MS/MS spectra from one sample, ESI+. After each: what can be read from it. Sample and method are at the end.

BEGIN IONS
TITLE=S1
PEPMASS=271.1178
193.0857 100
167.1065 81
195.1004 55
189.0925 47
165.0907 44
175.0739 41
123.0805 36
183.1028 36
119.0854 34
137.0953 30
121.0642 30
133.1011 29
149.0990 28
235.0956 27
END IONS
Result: Best ion formula, uncertain: C13H19O6+. tR 143 s.

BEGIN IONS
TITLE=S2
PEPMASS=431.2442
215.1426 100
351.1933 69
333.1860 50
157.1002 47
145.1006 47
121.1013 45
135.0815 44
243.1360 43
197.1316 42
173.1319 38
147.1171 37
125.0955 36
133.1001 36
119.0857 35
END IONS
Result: Best ion formula, uncertain: C25H35O6+. Possibly formed in the source. Estimated probability 0.67. tR 235 s.
Peak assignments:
- m/z 351.1933 C23H27O3+ (C2H8O3 lost)
- m/z 333.1860 C23H25O2+ (C2H10O4 lost)
- m/z 215.1426 C15H19O+
- m/z 197.1316 C15H17+
- m/z 173.1319 C13H17+
- m/z 157.1002 C12H13+
- m/z 125.0955 C8H13O+
- m/z 119.0857 C9H11+

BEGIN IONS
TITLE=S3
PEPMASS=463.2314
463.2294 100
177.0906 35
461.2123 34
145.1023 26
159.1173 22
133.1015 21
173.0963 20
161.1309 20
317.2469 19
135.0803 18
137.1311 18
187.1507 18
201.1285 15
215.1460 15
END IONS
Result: Best ion formula, uncertain: C25H35O8+. tR 253 s.

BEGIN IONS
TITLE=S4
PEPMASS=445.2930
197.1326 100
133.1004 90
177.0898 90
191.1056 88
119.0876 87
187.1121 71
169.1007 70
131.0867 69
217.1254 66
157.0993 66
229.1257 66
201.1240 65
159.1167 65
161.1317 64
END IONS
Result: Best ion formula, uncertain: C27H41O5+. tR 254 s.

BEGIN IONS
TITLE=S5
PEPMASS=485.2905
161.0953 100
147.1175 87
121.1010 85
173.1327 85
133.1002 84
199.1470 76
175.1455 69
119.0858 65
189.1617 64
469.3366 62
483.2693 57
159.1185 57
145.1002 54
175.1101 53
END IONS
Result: Best ion formula, uncertain: C29H41O6+. tR 294 s.

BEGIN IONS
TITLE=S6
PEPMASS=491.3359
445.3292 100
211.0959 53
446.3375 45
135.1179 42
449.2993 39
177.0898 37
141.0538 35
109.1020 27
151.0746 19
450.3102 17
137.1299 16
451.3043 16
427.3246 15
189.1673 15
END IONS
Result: Best ion formula, uncertain: C29H47O6+. tR 444 s.

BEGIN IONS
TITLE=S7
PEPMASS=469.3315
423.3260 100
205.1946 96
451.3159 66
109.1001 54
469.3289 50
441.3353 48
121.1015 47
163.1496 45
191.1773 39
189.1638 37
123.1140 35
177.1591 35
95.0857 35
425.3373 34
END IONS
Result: Composition C30H45O4+; not identified further. This scan alone may not settle the call. tR 472 s.

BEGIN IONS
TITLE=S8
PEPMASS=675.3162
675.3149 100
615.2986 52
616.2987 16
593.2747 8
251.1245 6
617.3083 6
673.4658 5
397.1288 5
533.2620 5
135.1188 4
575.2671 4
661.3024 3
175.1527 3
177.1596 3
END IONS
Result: Best ion formula, uncertain: C40H43N4O6+. This scan alone may not settle the call. Estimated probability 0.77. tR 498 s.
Peak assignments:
- m/z 675.3149 C40H43N4O6+ (precursor)
- m/z 661.3024 C39H41N4O6+ (CH2 lost)
- m/z 615.2986 C38H39N4O4+ (C2H4O2 lost)
- m/z 593.2747 C35H37N4O5+ (C5H6O lost)
- m/z 575.2671 C35H35N4O4+
- m/z 533.2620 C31H37N2O6+
- m/z 397.1288 C23H17N4O3+
- m/z 251.1245 C9H19N2O6+
- m/z 177.1596 C8H21N2O2+

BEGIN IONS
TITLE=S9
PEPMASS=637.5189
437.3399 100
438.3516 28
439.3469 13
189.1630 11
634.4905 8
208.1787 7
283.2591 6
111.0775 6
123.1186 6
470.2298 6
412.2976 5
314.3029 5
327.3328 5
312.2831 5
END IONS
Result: Best ion formula, uncertain: C42H69O4+. Estimated probability 0.57. tR 621 s.
Peak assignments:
- m/z 437.3399 C30H45O2+
- m/z 189.1630 C14H21+

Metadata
Organism or sample type: Atta texana
MS platform: maXis
This injection: material: fungus garden; method: C18 reversed phase LC, maXis Q-TOF, ESI positive; setting: fungus garden layer D; extract: dichloromethane-methanol (2:1)
Project: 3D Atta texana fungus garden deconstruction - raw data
Keywords: Atta texana, Fungus-growing Atta texana
